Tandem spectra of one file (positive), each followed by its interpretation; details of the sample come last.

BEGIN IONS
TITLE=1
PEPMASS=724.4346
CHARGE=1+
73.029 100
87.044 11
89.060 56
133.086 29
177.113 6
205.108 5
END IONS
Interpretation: C31H66NO17+; most likely C31H62O17 as [M+NH4]+. No structure assigned. Likely class: Carboxylic acids and derivatives. tR 5.1 min.
Annotated peaks: 205.108 = C9H17O5+; 177.113 = C8H17O4+; 133.086 = C6H13O3+; 89.060 = C4H9O2+; 87.044 = C4H7O2+; 73.029 = C3H5O2+
Possible structures for C31H62O17 [M+NH4]+ (probability): O=C(O)CCOCCOCCOCCOCCOCCOCCOCCOCCOCCOCCOCCOCCOCCOCCO: 0.15; O=COCCOCCOCCOCCOCCOCCOCCOCCOCCOCCOCCOCCOCCOCCOCCO (in silico): 0.10; COC(=O)COCCOCCOCCOCCOCCOCCOCCOCCOCCOCCOCCOCCOCCOCCO: 0.08; not listed: 0.67

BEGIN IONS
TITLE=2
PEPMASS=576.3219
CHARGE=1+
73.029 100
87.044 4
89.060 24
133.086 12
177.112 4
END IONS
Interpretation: C24H50NO14+; most likely C24H46O14 as [M+NH4]+. No structure assigned. Likely class: Carboxylic acids and derivatives. tR 5.2 min.
Annotated peaks: 177.112 = C8H17O4+; 133.086 = C6H13O3+; 89.060 = C4H9O2+; 87.044 = C4H7O2+; 73.029 = C3H5O2+
Possible structures for C24H46O14 [M+NH4]+ (probability): O=COCCOCCOCCOCCOCCOCCOCCOCCOCCOCCOCCOC=O (in silico): 0.14; O=C(O)CCOCCOCCOCCOCCOCCOCCOCCOCCOCCOCCC(=O)O: 0.12; not listed: 0.74

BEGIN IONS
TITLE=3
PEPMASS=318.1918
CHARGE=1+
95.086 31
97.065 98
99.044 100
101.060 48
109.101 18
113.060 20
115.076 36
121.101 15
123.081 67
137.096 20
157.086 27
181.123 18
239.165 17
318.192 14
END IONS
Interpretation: C15H28NO6+; most likely C15H24O6 as [M+NH4]+. No structure assigned. tR 5.2 min.
Annotated peaks: 318.192 = C15H28NO6+ (precursor); 239.165 = C14H23O3+ loss of CH5NO3; 181.123 = C11H17O2+; 157.086 = C8H13O3+; 137.096 = C9H13O+; 123.081 = C8H11O+; 121.101 = C9H13+; 115.076 = C6H11O2+; 113.060 = C6H9O2+; 109.101 = C8H13+; 101.060 = C5H9O2+; 99.044 = C5H7O2+; 97.065 = C6H9O+; 95.086 = C7H11+
Possible structures for C15H24O6 [M+NH4]+ (probability): CC=COC1C(C2COC(C)(C)O2)OC2OC(C)(C)OC21: 0.11; not listed: 0.89

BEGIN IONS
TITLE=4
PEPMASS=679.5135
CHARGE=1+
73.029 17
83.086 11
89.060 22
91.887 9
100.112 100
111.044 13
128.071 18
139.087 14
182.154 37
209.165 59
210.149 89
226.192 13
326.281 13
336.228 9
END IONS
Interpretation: [M+H]+ of C36H66N6O6; a weak lead is O=C1CCCCC(=O)NCCCCCCNC(=O)CCCCC(=O)NCCCCCCNC(=O)CCCCC(=O)NCCCCCCN1 or something close to it. Likely class: Lactams. tR 5.2 min.
Annotated peaks: 336.228 = C18H30N3O3+; 326.281 = C18H36N3O2+; 226.192 = C12H24N3O+; 210.149 = C12H20NO2+; 209.165 = C12H21N2O+; 182.154 = C11H20NO+; 139.087 = C7H11N2O+; 128.071 = C6H10NO2+; 111.044 = C6H7O2+; 100.112 = C6H14N+; 83.086 = C6H11+; 73.029 = C3H5O2+
Possible structures for C36H66N6O6 [M+H]+ (probability): O=C1CCCCC(=O)NCCCCCCNC(=O)CCCCC(=O)NCCCCCCNC(=O)CCCCC(=O)NCCCCCCN1: 0.35; not listed: 0.65

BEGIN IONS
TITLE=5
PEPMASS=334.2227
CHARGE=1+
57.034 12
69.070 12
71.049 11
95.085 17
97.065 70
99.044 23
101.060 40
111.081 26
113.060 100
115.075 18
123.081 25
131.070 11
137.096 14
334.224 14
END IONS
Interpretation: C16H32NO6+; most likely C16H28O6 as [M+NH4]+. No structure assigned. tR 5.3 min.
Annotated peaks: 334.224 = C16H32NO6+ (precursor); 137.096 = C9H13O+; 131.070 = C6H11O3+; 123.081 = C8H11O+; 115.075 = C6H11O2+; 113.060 = C6H9O2+; 111.081 = C7H11O+; 101.060 = C5H9O2+; 99.044 = C5H7O2+; 97.065 = C6H9O+; 95.085 = C7H11+; 71.049 = C4H7O+; 69.070 = C5H9+; 57.034 = C3H5O+

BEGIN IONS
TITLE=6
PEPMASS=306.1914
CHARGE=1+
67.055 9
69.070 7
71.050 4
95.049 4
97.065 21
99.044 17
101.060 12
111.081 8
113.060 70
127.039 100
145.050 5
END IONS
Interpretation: Best ion formula, uncertain: C14H28NO6+. tR 5.4 min.
Annotated peaks: 145.050 = C6H9O4+; 127.039 = C6H7O3+; 113.060 = C6H9O2+; 111.081 = C7H11O+; 101.060 = C5H9O2+; 99.044 = C5H7O2+; 97.065 = C6H9O+; 95.049 = C6H7O+; 71.050 = C4H7O+; 69.070 = C5H9+; 67.055 = C5H7+

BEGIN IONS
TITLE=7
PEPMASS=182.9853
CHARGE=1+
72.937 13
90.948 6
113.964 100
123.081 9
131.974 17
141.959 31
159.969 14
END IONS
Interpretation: Likely inorganic or metal-containing ion. tR 5.5 min.

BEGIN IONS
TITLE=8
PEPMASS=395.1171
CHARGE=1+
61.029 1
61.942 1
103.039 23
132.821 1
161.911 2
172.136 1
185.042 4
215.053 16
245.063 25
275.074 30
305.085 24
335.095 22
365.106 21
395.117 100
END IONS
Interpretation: Losses from the precursor: CH2O to 365.106, C2H4O2 to 335.095, C6H12O6 to 215.053. Low-mass fragments fit 103.039 C4H7O3+. Candidate ion formulas, none certain: C13H24NaO12+ (score 0.40, explains 87%); C19H23O7S+ (score 0.39, explains 84%). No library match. tR 5.5 min.

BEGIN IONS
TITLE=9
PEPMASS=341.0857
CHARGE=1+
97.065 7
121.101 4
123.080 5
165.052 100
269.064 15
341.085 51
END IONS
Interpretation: C13H18NaO9+; most likely C13H18O9 as [M+Na]+. No structure assigned. This ion alone may not settle the call. tR 5.6 min.
Annotated peaks: 341.085 = C13H18NaO9+ (precursor); 165.052 = C7H10NaO3+; 123.080 = C8H11O+; 121.101 = C9H13+; 97.065 = C6H9O+

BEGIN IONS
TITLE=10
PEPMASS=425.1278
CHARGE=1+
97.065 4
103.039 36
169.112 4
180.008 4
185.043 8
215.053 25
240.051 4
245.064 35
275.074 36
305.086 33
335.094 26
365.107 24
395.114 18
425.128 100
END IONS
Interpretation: Losses from the precursor: C2H4O2 to 365.107, C6H12O6 to 245.064. Low-mass fragments fit 103.039 C4H7O3+. Candidate ion formulas, none certain: C20H25O8S+ (score 0.34, explains 93%). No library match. tR 5.8 min.

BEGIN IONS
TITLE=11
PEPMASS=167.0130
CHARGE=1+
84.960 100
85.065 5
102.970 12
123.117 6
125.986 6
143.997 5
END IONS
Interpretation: Likely inorganic or metal-containing ion. tR 5.8 min.

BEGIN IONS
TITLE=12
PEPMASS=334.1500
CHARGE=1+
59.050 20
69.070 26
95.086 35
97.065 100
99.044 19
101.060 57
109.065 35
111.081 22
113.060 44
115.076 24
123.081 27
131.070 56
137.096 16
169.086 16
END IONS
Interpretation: C14H24NO8+; most likely C14H20O8 as [M+NH4]+. No structure assigned. tR 5.9 min.
Annotated peaks: 169.086 = C9H13O3+; 137.096 = C9H13O+; 131.070 = C6H11O3+; 123.081 = C8H11O+; 115.076 = C6H11O2+; 113.060 = C6H9O2+; 111.081 = C7H11O+; 109.065 = C7H9O+; 101.060 = C5H9O2+; 99.044 = C5H7O2+; 97.065 = C6H9O+; 95.086 = C7H11+; 69.070 = C5H9+; 59.050 = C3H7O+

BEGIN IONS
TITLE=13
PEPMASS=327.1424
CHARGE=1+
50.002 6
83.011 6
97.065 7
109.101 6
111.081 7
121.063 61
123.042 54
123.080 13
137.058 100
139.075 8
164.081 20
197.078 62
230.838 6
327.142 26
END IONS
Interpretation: C14H24NaO7+; most likely C14H24O7 as [M+Na]+. No structure assigned. tR 6.0 min.
Annotated peaks: 327.142 = C14H24NaO7+ (precursor); 197.078 = C8H14NaO4+; 139.075 = C8H11O2+; 137.058 = C6H10NaO2+; 123.080 = C8H11O+; 123.042 = C5H8NaO2+; 121.063 = C6H10NaO+; 111.081 = C7H11O+; 109.101 = C8H13+; 97.065 = C6H9O+; 83.011 = C2H4NaO2+

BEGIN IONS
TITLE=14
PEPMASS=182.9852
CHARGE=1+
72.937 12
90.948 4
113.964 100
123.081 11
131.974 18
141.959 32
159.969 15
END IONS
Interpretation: Likely inorganic or metal-containing ion. tR 6.0 min.

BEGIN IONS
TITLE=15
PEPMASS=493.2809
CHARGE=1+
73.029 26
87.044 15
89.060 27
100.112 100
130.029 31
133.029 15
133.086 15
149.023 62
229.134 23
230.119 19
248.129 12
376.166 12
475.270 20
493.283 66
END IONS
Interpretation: C28H37N4O4+; most likely C28H36N4O4 as [M+H]+. No structure assigned. Likely class: Benzene and substituted derivatives. tR 6.2 min.
Annotated peaks: 493.283 = C28H37N4O4+ (precursor); 475.270 = C28H35N4O3+ loss of H2O; 376.166 = C22H22N3O3+; 248.129 = C14H18NO3+; 230.119 = C14H16NO2+; 229.134 = C14H17N2O+; 149.023 = C8H5O3+; 133.029 = C8H5O2+; 100.112 = C6H14N+; 87.044 = C4H7O2+; 73.029 = C3H5O2+
Possible structures for C28H36N4O4 [M+H]+ (probability): O=C1NCCCCCCNC(=O)c2cccc(c2)C(=O)NCCCCCCNC(=O)c2cccc1c2: 0.14; O=C1NCCCCCCNC(=O)c2ccc(cc2)C(=O)NCCCCCCNC(=O)c2ccc1cc2: 0.06; not listed: 0.80

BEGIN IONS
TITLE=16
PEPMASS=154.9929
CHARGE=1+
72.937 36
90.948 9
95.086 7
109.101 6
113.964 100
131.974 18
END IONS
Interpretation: Likely inorganic or metal-containing ion. tR 6.2 min.

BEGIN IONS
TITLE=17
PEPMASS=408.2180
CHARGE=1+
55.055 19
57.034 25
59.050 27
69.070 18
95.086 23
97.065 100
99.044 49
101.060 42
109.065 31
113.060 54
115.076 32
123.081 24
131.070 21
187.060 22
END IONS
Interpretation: Low-mass fragments fit 95.086 C7H11+, 69.070 C5H9+, 59.050 C3H7O+, 57.034 C3H5O+, 55.055 C4H7+. Candidate ion formulas, none certain: C25H30NO4+ (score 0.49, explains 95%). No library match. tR 6.3 min.

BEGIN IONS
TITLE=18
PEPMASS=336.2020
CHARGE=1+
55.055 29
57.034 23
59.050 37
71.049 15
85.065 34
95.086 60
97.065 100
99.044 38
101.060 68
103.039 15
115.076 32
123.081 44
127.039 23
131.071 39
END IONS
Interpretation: C15H30NO7+; most likely C15H26O7 as [M+NH4]+. No structure assigned. tR 6.3 min.
Annotated peaks: 131.071 = C6H11O3+; 127.039 = C6H7O3+; 123.081 = C8H11O+; 115.076 = C6H11O2+; 103.039 = C4H7O3+; 101.060 = C5H9O2+; 99.044 = C5H7O2+; 97.065 = C6H9O+; 95.086 = C7H11+; 85.065 = C5H9O+; 71.049 = C4H7O+; 59.050 = C3H7O+; 57.034 = C3H5O+; 55.055 = C4H7+

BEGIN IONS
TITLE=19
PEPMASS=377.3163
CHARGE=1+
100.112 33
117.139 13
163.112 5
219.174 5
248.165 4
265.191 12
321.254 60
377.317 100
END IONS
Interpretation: [M+H]+ of C23H40N2O2, probably CC(C)(C)c1cc(CCC(=O)NCCCCCCN)cc(C(C)(C)C)c1O. Likely class: Benzene and substituted derivatives. tR 6.4 min.
Annotated peaks: 377.317 = C23H41N2O2+ (precursor); 321.254 = C19H33N2O2+ from *c1cc(CCC(=O)NCCCCCCN)cc(C(C)(C)C)c1O; 265.191 = C15H25N2O2+; 248.165 = C15H22NO2+; 219.174 = C15H23O+ from *Cc1cc(C(C)(C)C)c(O)c(C(C)(C)C)c1; 163.112 = C11H15O+; 117.139 = C6H17N2+ from *NCCCCCCN; 100.112 = C6H14N+ from *CCCCCCN
Possible structures for C23H40N2O2 [M+H]+ (probability): CC(C)(C)c1cc(CCC(=O)NCCCCCCN)cc(C(C)(C)C)c1O: 0.78; not listed: 0.22

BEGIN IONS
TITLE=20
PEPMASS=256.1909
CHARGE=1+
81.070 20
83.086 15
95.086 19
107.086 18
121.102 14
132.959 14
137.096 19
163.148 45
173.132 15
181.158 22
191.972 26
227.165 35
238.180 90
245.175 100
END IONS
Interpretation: Composition C14H26NO3+; not identified further. tR 6.4 min.
Annotated peaks: 238.180 = C14H24NO2+ loss of H2O; 227.165 = C13H23O3+ loss of CH3N; 181.158 = C12H21O+ loss of C2H5NO2; 173.132 = C13H17+ loss of CH9NO3; 163.148 = C12H19+ loss of C2H7NO3; 137.096 = C9H13O+; 121.102 = C9H13+; 107.086 = C8H11+; 95.086 = C7H11+; 83.086 = C6H11+; 81.070 = C6H9+

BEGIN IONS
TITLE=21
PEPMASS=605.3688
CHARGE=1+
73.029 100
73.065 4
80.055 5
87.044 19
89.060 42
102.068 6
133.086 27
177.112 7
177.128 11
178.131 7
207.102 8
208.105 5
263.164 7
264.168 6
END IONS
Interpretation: Low-mass fragments fit 89.060 C4H9O2+, 87.044 C4H7O2+, 73.029 C3H5O2+. Possible markers: 89.060 (polyethylene glycol unit). No formula scored well. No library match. tR 6.4 min.

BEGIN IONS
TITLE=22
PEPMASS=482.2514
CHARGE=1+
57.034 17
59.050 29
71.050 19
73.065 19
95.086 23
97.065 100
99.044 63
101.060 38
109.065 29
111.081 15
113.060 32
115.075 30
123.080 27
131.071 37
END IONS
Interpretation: Low-mass fragments fit 95.086 C7H11+, 59.050 C3H7O+, 57.034 C3H5O+. Candidate ion formulas, none certain: C21H41NO9P+ (score 0.19, explains 100%). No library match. tR 6.5 min.

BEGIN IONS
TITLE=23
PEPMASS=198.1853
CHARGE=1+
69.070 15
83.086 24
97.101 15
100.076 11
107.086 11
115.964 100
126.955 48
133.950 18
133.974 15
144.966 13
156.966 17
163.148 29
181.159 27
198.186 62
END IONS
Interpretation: Best ion formula, uncertain: C12H24NO+. Much of the strong signal is not assigned to this ion. tR 6.5 min.

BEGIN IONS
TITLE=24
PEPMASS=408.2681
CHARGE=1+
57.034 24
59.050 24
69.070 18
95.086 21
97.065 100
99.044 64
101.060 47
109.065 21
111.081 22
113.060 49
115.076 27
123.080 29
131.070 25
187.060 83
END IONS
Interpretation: Low-mass fragments fit 95.086 C7H11+, 69.070 C5H9+, 59.050 C3H7O+, 57.034 C3H5O+. No formula scored well. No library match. tR 6.6 min.

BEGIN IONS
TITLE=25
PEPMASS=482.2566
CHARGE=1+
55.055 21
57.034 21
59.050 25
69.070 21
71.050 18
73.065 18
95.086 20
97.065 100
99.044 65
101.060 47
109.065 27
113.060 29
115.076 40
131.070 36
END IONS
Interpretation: Low-mass fragments fit 95.086 C7H11+, 69.070 C5H9+, 59.050 C3H7O+, 57.034 C3H5O+, 55.055 C4H7+. Candidate ion formulas, none certain: C25H40NO6S+ (score 0.25, explains 100%); C28H36NO6+ (score 0.08, explains 100%). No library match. tR 6.6 min.

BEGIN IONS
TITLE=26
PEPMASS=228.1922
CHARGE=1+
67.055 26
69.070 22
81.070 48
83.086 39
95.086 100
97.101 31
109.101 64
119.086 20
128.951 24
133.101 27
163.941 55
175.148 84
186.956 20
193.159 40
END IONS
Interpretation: No formula scored well. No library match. tR 6.8 min.

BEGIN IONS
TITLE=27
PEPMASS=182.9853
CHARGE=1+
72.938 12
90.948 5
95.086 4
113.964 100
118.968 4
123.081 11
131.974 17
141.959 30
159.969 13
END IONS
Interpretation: Likely inorganic or metal-containing ion. tR 6.9 min.

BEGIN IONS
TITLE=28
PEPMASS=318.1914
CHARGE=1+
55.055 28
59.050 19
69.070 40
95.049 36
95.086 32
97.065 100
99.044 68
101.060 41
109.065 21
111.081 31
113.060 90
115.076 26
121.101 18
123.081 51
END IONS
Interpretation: C15H28NO6+; most likely C15H24O6 as [M+NH4]+. No structure assigned. tR 7.1 min.
Annotated peaks: 123.081 = C8H11O+; 121.101 = C9H13+; 115.076 = C6H11O2+; 113.060 = C6H9O2+; 111.081 = C7H11O+; 109.065 = C7H9O+; 101.060 = C5H9O2+; 99.044 = C5H7O2+; 97.065 = C6H9O+; 95.086 = C7H11+; 95.049 = C6H7O+; 69.070 = C5H9+; 59.050 = C3H7O+; 55.055 = C4H7+

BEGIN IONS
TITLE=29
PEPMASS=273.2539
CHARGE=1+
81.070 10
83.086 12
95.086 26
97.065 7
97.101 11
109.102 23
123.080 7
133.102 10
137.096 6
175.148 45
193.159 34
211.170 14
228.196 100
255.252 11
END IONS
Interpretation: Losses from the precursor: C2H7N to 228.196. Low-mass fragments fit 109.102 C8H13+, 97.101 C7H13+, 95.086 C7H11+, 83.086 C6H11+, 81.070 C6H9+. Candidate ion formulas, none certain: C15H33N2O2+ (score 0.09, explains 71%). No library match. tR 7.1 min.

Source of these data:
Mass spectrometer: Q Exactive
This injection: run type: blank
Study: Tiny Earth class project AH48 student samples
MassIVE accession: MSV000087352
